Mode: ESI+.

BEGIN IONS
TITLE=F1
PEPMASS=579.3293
117.087 9
144.998 7
162.965 7
175.144 10
180.987 41 C4H6O6P+
186.121 7
188.994 9 C6H6O5P+
207.004 10 C6H8O6P+
216.985 16
219.003 7 C7H8O6P+
234.145 7
235.001 34
237.048 16
244.163 7
262.995 100
263.997 16
284.068 7
293.119 22
319.056 30
320.060 9
321.069 10 C12H18O8P+
349.169 11
375.123 18
393.130 20 C16H26O9P+ (loss of C12H26O)
449.195 72 C20H34O9P+ (loss of C8H18O)
450.194 29
454.336 7
470.722 7
505.258 42 C24H42O9P+ (loss of C4H10O)
506.252 21
523.264 19 C24H44O10P+ (loss of C4H8)
524.275 12
576.406 12
577.369 11
577.433 7
579.331 66 C28H52O10P+ (precursor)
END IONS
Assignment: Tentative composition C28H52O10P+. Observed at 5.3 min.

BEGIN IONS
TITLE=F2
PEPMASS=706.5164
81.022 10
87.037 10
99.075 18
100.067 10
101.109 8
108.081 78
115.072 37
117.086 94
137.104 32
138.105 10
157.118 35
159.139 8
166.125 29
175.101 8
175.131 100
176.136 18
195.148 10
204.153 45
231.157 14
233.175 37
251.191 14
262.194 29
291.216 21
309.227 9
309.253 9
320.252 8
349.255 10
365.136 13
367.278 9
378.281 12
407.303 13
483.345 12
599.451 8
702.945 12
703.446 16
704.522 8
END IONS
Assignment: Tentative composition C41H73NO6P+. Another ion of the same compound would help confirm this. Observed at 5.9 min.

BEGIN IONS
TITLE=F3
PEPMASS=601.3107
80.016 1
117.089 1 C6H13O2+
141.163 1 C10H21+
175.131 1 C9H19O3+
176.134 1
177.025 1
179.066 5 C8H12NaO3+
233.885 1
244.092 1
256.161 1
258.991 1
259.027 2
315.095 12
337.208 1
372.128 1
376.115 2
378.758 1
388.115 1
397.176 1 C18H31NaO6P+
406.277 1
455.312 1
471.177 4 C20H33NaO9P+ (loss of C8H18O)
472.187 1
482.702 1
499.237 4 C23H41NaO8P+ (loss of C5H10O2)
501.274 2
527.238 4 C24H41NaO9P+ (loss of C4H10O)
535.769 1
545.253 7
546.257 4
554.029 1
554.847 1
556.189 1
568.704 1
599.364 2
601.312 100 C28H51NaO10P+ (precursor)
END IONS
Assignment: C28H51NaO10P+; most likely C28H51O10P as [M+Na]+. No structure assigned. A better scan would help confirm this. Observed at 5.3 min.

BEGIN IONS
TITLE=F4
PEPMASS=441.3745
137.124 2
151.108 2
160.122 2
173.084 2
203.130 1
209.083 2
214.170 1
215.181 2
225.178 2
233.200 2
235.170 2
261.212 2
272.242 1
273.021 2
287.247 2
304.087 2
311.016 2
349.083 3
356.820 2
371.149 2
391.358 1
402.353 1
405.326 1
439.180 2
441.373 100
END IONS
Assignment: Tentative composition C30H49O2+. A better scan would help confirm this. Observed at 5.8 min.

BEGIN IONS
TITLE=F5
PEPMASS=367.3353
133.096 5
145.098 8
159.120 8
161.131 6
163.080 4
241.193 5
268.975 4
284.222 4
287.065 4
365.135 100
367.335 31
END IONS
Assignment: Tentative composition C27H43+. A better scan would help confirm this. Some main peaks are unassigned, so the spectrum may be mixed. Observed at 5.7 min.

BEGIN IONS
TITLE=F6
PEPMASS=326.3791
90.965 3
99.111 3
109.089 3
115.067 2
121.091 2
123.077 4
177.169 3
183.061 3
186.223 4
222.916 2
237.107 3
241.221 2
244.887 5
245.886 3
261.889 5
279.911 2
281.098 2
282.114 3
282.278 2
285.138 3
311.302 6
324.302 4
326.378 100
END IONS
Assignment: Tentative composition C22H48N+. A better scan would help confirm this. Observed at 5.4 min.

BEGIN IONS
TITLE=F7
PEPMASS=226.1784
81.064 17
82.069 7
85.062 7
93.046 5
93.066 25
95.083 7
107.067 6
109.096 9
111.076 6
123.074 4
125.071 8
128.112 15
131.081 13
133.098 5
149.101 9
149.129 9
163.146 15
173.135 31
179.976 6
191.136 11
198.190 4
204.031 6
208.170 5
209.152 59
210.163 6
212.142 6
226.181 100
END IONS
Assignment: Tentative composition C13H24NO2+. A better scan would help confirm this. Observed at 5.4 min.

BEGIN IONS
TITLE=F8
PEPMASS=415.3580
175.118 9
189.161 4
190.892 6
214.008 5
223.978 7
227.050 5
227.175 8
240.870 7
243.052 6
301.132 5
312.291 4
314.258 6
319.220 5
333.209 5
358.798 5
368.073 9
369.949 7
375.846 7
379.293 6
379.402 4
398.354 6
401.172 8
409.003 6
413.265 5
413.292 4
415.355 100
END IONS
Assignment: Tentative composition C28H47O2+. A better scan would help confirm this. Observed at 5.9 min.

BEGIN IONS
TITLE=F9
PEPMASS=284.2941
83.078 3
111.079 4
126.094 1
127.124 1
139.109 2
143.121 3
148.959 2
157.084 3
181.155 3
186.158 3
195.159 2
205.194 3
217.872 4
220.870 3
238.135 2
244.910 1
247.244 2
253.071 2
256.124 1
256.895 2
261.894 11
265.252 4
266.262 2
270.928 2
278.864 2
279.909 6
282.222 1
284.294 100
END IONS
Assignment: Tentative composition C18H38NO+. Observed at 5.5 min.

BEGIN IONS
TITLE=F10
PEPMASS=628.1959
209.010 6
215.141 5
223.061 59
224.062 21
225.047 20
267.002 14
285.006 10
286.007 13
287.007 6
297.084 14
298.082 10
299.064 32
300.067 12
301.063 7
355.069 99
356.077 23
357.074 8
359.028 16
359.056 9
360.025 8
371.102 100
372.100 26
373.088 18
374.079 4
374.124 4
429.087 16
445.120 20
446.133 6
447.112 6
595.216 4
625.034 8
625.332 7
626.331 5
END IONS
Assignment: Likely siloxane background ion. Observed at 5.7 min.

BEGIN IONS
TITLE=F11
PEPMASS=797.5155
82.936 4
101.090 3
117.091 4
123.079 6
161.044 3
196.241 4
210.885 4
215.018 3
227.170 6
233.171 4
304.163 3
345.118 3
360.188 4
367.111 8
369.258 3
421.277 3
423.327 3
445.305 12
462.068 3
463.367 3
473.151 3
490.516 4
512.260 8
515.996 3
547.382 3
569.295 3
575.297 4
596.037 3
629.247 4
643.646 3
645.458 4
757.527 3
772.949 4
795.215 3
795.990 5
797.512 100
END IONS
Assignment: Tentative composition C45H75NaO8P+. Another ion of the same compound would help confirm this. Observed at 5.9 min.

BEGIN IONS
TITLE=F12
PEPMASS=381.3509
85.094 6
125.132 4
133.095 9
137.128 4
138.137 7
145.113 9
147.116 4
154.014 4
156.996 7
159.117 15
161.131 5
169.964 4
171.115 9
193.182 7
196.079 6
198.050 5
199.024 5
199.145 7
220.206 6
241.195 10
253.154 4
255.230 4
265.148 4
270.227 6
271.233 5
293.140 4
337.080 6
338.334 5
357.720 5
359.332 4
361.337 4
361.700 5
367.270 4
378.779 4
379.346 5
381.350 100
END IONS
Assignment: Tentative composition C28H45+. A better scan would help confirm this. Observed at 5.8 min.

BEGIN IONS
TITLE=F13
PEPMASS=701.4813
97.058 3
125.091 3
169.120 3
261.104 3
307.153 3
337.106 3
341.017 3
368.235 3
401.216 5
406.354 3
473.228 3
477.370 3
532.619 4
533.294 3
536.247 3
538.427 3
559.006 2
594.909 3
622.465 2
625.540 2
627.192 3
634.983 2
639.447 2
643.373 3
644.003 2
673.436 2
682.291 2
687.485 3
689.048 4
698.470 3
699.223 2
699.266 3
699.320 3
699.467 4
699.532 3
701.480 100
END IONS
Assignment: Tentative composition C36H70NaO11+. A better scan would help confirm this. Observed at 5.5 min.

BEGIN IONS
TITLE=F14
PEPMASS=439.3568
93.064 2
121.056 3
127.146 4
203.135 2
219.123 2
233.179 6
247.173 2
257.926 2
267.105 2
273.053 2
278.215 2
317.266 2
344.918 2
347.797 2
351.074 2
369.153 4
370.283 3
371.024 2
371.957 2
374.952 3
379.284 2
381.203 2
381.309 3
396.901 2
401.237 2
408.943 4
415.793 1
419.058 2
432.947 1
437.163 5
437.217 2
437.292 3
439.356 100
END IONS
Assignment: Tentative composition C30H47O2+. A better scan would help confirm this. Observed at 5.9 min.

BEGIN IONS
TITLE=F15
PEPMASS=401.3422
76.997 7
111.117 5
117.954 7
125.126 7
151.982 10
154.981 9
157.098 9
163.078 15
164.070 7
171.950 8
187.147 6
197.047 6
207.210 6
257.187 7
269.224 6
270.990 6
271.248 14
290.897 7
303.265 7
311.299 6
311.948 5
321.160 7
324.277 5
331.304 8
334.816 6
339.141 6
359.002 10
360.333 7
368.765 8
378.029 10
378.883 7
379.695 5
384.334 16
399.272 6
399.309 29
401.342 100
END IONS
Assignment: The ion is C27H45O2+. A better scan would help confirm this. Observed at 5.8 min.

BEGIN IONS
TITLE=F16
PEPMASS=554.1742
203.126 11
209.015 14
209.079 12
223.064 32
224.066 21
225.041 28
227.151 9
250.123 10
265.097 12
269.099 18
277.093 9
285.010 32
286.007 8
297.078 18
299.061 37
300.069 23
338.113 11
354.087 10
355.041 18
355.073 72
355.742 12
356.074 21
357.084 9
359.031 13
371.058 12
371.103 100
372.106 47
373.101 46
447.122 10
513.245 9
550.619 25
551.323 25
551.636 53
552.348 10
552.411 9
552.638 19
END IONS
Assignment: Likely siloxane background ion. A better scan would help confirm this. Observed at 5.4 min.

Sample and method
Organism or sample type: Homo sapiens
Acquired on: maXis
Clinical group: healthy
Material: feces
Project: DrugMetabolism
Accession: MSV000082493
